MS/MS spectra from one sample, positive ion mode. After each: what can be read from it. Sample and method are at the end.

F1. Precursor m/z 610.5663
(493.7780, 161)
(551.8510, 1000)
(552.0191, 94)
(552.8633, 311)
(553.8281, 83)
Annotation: Likely inorganic or metal-containing ion. (p = 0.65). Observed at 255 s.

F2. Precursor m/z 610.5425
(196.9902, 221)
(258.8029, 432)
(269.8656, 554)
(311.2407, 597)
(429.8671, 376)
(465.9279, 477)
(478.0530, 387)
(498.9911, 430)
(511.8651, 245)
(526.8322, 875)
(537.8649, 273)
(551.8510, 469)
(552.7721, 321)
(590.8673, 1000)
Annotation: Likely inorganic or metal-containing ion. (p = 0.65). Observed at 262 s.

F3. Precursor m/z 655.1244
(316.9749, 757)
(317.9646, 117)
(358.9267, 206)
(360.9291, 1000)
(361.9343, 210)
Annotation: Likely inorganic or metal-containing ion. (p = 0.65). Observed at 392 s.

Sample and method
Sample origin: Fungi
Acquired on: amaZon X
Preparation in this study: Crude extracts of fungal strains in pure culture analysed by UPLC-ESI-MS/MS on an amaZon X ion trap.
Material: crude extract of pure fungal culture
Setting: root endosphere isolate
Method: UPLC-ESI-MS/MS, amaZon X
Title: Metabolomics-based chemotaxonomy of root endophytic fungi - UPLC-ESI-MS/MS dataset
Keywords: Endophytes, Fungi
